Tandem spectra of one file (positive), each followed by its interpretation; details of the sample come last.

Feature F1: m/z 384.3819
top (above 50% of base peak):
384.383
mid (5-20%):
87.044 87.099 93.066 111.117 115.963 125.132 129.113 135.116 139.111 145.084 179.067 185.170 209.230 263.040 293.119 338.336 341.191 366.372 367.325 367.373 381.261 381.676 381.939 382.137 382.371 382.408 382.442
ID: Composition C24H50NO2+; not identified further. This scan alone may not settle the call. Elutes at 537 s.

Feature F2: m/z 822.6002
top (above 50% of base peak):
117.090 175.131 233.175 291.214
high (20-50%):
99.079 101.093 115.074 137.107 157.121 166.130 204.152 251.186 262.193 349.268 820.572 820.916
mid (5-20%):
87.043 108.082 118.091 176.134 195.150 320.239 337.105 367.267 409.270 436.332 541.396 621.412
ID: Low-mass fragments fit 137.107 C8H13N2+, 117.090 C6H13O2+, 115.074 C6H11O2+, 87.043 C4H7O2+. Elutes at 539 s.

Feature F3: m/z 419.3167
top (above 50% of base peak):
149.022 [C8H5O3+]
high (20-50%):
127.147 [C9H19+] 150.029
mid (5-20%):
85.102 89.058 146.982 151.025 160.977 181.053 195.122 221.060 222.755 251.170 258.238 275.153 293.176 295.260 324.272 378.959 400.326 417.206 417.251
low (below 5%):
167.021 239.150 321.133 349.160 376.183 411.274
ID: Composition C26H43O4+; not identified further. This scan alone may not settle the call. (p = 0.94). Elutes at 522 s.
Structure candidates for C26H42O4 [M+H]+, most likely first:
Diisononyl phthalate, CC(C)CCCCCCOC(=O)c1ccccc1C(=O)OCCCCCCC(C)C (20%)
Bis(3,5,5-trimethylhexyl) phthalate, CC(CCOC(=O)c1ccccc1C(=O)OCCC(C)CC(C)(C)C)CC(C)(C)C (5%)
bis(3,4,4-trimethylhexyl) benzene-1,2-dicarboxylate, CCC(C)(C)C(C)CCOC(=O)c1ccccc1C(=O)OCCC(C)C(C)(C)CC (4%)
bis(4,6-dimethylheptan-2-yl) benzene-1,2-dicarboxylate, CC(C)CC(C)CC(C)OC(=O)c1ccccc1C(=O)OC(C)CC(C)CC(C)C (3%)
Octyl decyl phthalate, CCCCCCCCCCOC(=O)c1ccccc1C(=O)OCCCCCCCC (3%)
other (65%)

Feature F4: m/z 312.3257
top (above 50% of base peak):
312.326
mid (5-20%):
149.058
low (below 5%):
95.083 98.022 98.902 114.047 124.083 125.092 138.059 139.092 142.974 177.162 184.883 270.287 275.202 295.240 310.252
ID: Tentative composition C20H42NO+. This scan alone may not settle the call. Elutes at 529 s.

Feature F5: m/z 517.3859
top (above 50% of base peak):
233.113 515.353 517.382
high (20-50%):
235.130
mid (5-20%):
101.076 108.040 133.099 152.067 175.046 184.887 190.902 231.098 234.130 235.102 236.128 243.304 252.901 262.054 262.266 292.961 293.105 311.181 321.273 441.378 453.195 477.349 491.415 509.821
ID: Composition C30H54NaO5+; not identified further. This scan alone may not settle the call. Elutes at 527 s.

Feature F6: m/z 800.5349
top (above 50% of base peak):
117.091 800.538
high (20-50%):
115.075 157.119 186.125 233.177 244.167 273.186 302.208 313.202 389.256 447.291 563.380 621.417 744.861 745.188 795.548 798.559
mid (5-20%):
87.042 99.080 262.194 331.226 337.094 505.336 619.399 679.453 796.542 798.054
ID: Low-mass fragments fit 115.075 C6H11O2+. Elutes at 531 s.

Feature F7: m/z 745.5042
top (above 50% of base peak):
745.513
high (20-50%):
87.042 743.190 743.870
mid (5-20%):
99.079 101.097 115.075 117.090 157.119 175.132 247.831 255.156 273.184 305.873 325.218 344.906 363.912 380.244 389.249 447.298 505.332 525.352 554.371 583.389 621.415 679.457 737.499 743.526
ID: Low-mass fragments fit 117.090 C6H13O2+. Elutes at 528 s.

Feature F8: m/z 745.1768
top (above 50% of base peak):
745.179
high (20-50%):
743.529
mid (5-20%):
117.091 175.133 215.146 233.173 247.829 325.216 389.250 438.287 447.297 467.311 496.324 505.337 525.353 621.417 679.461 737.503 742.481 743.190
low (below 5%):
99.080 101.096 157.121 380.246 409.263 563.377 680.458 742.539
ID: Low-mass fragments fit 117.091 C6H13O2+, 101.096 C6H13O+, 99.080 C6H11O+. Elutes at 520 s.

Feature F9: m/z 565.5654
top (above 50% of base peak):
282.280 310.310 [C20H40NO+] 565.566 [precursor]
high (20-50%):
283.282 311.313
mid (5-20%):
157.104 281.293 [C18H37N2+] 284.288 299.304 [C18H39N2O+] 309.324 [C20H41N2+] 327.334 [C20H43N2O+] 328.339 563.370
low (below 5%):
81.030 175.135 185.114 244.167 248.164 273.180 309.291 312.324 380.200 380.244 389.246 409.267 467.303 562.358 563.425
ID: [M+H]+ of C36H72N2O2; probably N-[2-(hexadecanoylamino)ethyl]octadecanamide, CCCCCCCCCCCCCCCCCC(=O)NCCNC(=O)CCCCCCCCCCCCCCC or a near isomer. This scan alone may not settle the call. (p = 0.71). Elutes at 538 s.
Structure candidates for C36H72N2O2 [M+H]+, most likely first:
N-[2-(hexadecanoylamino)ethyl]octadecanamide, CCCCCCCCCCCCCCCCCC(=O)NCCNC(=O)CCCCCCCCCCCCCCC (71%)
other (29%)

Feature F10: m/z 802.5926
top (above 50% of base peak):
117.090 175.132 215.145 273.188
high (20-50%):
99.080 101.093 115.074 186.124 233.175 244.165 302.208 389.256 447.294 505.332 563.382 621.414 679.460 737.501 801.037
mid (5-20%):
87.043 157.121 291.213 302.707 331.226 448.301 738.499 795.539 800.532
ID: Low-mass fragments fit 157.121 C9H17O2+, 99.080 C6H11O+. Elutes at 528 s.

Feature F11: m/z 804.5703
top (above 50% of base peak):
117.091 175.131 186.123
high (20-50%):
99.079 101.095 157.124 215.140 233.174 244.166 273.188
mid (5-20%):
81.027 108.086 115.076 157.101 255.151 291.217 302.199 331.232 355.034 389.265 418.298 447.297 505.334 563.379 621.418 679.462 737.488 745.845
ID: Low-mass fragments fit 157.101 C12H13+, 117.091 C6H13O2+. Elutes at 525 s.

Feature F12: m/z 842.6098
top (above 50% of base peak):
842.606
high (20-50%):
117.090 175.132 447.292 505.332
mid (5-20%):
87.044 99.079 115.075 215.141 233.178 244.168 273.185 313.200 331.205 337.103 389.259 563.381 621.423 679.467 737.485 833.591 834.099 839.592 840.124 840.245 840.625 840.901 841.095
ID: Low-mass fragments fit 115.075 C6H11O2+, 87.044 C4H7O2+. Elutes at 536 s.

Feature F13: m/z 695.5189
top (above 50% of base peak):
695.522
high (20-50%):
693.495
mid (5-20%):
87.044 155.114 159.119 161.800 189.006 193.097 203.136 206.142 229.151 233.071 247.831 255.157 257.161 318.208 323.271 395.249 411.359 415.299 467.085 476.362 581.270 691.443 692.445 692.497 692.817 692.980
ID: Tentative composition C42H72NaO6+. This ion alone may not settle the call. Elutes at 519 s.

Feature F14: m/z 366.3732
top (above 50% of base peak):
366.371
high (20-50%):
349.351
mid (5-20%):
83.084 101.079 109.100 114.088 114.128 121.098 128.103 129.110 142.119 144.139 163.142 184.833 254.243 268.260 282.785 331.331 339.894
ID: Tentative composition C24H48NO+. Elutes at 533 s.

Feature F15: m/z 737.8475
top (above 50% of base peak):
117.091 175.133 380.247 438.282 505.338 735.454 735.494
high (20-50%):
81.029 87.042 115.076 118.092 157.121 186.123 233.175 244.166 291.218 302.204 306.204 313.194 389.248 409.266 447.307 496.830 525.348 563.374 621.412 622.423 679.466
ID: Low-mass fragments fit 117.091 C6H13O2+. Elutes at 518 s.

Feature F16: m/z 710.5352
top (above 50% of base peak):
365.137 [C22H21O5+]
high (20-50%):
366.139 430.294 [C26H40NO4+] 710.540 [precursor]
mid (5-20%):
145.100 [C11H13+] 199.147 [C15H19+] 215.177 309.259 337.251 [C24H33O+] 355.264 367.143 431.297 707.488 708.551
low (below 5%):
99.081 [C6H11O+] 119.087 147.115 175.133 187.150 245.150 309.216 310.262 356.272 636.499 692.661 707.441 707.567 708.191
ID: Tentative composition C44H72NO6+. This scan alone may not settle the call. (p = 0.75). Elutes at 532 s.

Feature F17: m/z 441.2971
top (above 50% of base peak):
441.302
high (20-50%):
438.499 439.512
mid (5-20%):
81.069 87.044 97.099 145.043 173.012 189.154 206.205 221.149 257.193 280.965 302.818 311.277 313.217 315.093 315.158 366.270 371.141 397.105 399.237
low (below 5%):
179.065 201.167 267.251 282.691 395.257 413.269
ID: Low-mass fragments fit 87.044 C4H7O2+, 81.069 C6H9+. Elutes at 521 s.

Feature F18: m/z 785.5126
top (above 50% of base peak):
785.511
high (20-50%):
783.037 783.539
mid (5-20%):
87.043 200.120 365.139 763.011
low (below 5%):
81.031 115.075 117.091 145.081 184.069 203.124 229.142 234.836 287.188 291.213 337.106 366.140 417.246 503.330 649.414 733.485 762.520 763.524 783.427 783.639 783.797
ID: Low-mass fragments fit 115.075 C6H11O2+, 87.043 C4H7O2+. Elutes at 533 s.

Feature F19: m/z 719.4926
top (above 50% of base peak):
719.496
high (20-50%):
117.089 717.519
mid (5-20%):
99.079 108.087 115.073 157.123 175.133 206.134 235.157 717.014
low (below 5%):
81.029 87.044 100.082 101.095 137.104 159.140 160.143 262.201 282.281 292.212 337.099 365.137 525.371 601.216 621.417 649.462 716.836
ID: Low-mass fragments fit 160.143 C7H18N3O+, 87.044 C4H7O2+. Elutes at 536 s.

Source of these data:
Sample origin: Homo sapiens
Acquired on: maXis
Material: feces
Data set: Danone fermentation study
MassIVE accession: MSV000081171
